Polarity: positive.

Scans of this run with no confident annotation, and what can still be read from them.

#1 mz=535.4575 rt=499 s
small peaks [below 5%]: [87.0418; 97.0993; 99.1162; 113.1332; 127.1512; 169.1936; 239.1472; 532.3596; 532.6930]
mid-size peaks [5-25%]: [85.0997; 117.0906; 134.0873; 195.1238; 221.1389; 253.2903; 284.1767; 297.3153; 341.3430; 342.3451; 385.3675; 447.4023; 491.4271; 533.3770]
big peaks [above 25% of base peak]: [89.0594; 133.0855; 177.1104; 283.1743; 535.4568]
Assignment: Likely formula C30H62O7 ([M+H]+, ion C30H63O7+). Estimated probability 0.73.
Ranked candidates for C30H62O7 [M+H]+: CCCCCCCCCCCCCCCCCCOCCOCCOCCOCCOCCOCCO 0.43 | not listed 0.57
Peaks: 99.1162 C7H15+ | 117.0906 C6H13O2+ | 169.1936 C12H25+ | 239.1472 C10H23O6+ | 283.1743 C12H27O7+ | 385.3675 C24H49O3+ | 447.4023 C26H55O5+ (loss of C4H8O2) | 491.4271 C28H59O6+ (loss of C2H4O) | 535.4568 C30H63O7+ precursor

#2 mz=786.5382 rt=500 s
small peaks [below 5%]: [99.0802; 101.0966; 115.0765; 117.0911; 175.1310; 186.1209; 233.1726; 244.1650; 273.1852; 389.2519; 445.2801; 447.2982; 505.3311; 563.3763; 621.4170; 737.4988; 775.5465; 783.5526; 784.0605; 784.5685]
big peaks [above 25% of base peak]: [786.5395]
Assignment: Ion formula probably C44H78NNaO7P+. This ion alone may not settle the call.

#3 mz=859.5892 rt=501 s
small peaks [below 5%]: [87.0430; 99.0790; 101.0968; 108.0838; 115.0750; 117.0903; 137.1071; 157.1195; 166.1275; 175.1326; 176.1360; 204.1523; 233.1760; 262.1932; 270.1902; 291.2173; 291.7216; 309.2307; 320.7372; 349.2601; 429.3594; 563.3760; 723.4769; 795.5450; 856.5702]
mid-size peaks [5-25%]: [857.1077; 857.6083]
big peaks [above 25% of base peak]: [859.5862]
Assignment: By mass alone: 137.1071 C8H13N2+, 117.0903 C6H13O2+, 115.0750 C6H11O2+, 87.0430 C4H7O2+.

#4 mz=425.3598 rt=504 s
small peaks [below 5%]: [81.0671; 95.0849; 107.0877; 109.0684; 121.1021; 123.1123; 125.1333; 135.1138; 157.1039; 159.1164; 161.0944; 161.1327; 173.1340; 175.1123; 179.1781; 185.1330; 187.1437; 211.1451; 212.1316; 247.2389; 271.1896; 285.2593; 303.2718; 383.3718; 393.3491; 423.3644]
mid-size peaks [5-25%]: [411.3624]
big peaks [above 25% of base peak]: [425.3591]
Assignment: Composition C24H50NaO4+; not identified further. This ion alone may not settle the call.

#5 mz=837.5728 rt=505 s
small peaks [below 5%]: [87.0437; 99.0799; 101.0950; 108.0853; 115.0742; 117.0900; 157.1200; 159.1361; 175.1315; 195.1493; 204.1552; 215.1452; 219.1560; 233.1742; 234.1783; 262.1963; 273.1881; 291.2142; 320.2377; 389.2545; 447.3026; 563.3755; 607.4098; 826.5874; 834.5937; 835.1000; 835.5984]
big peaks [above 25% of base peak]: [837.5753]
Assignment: By mass alone: 99.0799 C6H11O+, 87.0437 C4H7O2+.

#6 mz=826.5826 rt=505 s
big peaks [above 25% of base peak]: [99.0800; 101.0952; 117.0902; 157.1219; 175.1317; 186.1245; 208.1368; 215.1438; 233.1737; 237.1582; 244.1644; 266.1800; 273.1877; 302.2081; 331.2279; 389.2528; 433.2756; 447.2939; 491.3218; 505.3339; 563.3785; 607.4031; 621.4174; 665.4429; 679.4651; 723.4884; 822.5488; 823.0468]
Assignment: By mass alone: 157.1219 C9H17O2+, 99.0800 C6H11O+.

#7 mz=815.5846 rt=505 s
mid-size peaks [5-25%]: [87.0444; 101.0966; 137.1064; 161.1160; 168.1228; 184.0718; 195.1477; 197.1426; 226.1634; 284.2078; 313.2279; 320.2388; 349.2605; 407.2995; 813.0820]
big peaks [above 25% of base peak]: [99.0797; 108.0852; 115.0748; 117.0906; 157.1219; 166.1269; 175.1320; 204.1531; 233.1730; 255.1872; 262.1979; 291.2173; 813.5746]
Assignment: By mass alone: 168.1228 C7H14N5+, 157.1219 C9H17O2+, 137.1064 C8H13N2+, 117.0906 C6H13O2+, 115.0748 C6H11O2+.

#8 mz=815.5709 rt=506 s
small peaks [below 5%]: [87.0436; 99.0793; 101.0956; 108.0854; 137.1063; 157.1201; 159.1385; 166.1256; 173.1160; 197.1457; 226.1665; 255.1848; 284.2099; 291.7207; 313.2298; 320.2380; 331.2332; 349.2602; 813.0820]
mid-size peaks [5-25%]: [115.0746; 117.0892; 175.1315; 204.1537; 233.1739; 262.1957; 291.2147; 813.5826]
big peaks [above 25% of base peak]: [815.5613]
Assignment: By mass alone: 137.1063 C8H13N2+, 101.0956 C6H13O+, 87.0436 C4H7O2+.

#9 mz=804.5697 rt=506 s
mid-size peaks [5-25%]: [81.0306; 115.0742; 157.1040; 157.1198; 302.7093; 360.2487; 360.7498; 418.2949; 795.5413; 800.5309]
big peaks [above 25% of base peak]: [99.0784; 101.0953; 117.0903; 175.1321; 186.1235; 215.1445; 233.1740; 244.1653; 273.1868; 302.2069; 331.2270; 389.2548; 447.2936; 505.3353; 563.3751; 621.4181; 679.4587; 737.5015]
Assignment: By mass alone: 117.0903 C6H13O2+.

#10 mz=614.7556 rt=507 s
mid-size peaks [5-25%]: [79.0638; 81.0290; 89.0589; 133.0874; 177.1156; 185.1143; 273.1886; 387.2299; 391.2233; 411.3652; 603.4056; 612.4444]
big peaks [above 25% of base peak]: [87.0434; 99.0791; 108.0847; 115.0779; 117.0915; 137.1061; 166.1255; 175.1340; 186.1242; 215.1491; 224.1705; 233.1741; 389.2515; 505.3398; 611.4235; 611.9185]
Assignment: By mass alone: 137.1061 C8H13N2+, 89.0589 C4H9O2+, 87.0434 C4H7O2+. Possible markers: 89.0589 (polyethylene glycol unit).

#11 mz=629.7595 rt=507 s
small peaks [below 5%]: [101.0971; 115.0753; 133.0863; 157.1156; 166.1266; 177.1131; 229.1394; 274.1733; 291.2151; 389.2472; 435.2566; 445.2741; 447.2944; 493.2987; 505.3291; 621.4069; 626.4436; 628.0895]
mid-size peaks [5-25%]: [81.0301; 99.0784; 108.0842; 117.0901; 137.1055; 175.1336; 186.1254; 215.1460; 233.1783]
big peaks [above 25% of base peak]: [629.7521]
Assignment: By mass alone: 115.0753 C6H11O2+.

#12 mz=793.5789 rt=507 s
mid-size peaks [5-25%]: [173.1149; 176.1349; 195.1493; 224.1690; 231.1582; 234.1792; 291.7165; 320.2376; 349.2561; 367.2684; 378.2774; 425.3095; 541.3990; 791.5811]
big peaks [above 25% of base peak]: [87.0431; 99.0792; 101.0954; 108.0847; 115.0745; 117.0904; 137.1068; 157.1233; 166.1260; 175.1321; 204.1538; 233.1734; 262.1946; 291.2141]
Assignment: By mass alone: 137.1068 C8H13N2+, 117.0904 C6H13O2+, 101.0954 C6H13O+, 87.0431 C4H7O2+.

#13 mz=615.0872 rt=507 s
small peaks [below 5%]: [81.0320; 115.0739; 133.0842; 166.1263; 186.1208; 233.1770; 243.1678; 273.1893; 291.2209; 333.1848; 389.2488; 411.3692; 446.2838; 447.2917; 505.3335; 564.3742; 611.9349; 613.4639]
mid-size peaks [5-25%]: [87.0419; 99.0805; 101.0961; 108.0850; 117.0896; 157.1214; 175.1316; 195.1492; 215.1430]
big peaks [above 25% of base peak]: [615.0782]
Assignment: By mass alone: 157.1214 C9H17O2+, 101.0961 C6H13O+, 99.0805 C6H11O+.

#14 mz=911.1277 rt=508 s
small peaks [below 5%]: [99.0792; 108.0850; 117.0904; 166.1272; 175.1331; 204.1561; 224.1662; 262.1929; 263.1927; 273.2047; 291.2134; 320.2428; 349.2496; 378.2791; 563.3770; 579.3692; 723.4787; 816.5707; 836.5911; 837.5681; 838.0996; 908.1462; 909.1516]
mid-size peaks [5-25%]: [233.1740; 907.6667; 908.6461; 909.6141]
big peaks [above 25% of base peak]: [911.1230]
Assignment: By mass alone: 117.0904 C6H13O2+.

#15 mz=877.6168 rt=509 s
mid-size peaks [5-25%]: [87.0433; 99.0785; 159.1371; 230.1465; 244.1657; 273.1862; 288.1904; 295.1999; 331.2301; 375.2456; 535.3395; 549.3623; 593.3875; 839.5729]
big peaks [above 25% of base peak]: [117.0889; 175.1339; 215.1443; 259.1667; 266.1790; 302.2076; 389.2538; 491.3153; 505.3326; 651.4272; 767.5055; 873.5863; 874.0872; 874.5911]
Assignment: By mass alone: 159.1371 C9H19O2+, 87.0433 C4H7O2+.

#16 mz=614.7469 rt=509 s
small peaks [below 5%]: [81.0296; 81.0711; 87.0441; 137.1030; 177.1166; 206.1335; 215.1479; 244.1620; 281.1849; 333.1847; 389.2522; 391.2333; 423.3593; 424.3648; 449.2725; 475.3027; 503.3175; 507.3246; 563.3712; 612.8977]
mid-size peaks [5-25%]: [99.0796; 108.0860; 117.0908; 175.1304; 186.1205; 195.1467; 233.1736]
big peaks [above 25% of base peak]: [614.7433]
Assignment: By mass alone: 117.0908 C6H13O2+, 87.0441 C4H7O2+.

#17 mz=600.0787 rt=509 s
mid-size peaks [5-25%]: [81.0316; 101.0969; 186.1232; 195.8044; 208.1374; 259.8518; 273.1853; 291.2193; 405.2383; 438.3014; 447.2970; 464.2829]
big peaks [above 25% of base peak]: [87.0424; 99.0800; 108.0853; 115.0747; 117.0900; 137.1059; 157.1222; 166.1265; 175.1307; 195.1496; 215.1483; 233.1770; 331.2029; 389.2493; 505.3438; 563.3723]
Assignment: By mass alone: 157.1222 C9H17O2+, 115.0747 C6H11O2+, 99.0800 C6H11O+.

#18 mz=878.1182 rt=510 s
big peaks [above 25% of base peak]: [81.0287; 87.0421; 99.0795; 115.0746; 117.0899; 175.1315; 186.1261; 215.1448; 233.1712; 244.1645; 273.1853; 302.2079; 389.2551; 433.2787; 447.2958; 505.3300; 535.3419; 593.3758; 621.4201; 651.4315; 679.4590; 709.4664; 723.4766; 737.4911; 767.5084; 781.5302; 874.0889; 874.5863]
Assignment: No annotation.

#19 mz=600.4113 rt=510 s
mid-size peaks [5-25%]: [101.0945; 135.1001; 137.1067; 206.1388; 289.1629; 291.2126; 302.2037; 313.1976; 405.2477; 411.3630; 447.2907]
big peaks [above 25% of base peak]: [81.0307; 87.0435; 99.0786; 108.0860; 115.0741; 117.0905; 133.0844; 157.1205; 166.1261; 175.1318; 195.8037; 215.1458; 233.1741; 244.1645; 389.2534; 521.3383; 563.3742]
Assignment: By mass alone: 137.1067 C8H13N2+, 135.1001 C6H15O3+, 117.0905 C6H13O2+, 87.0435 C4H7O2+.
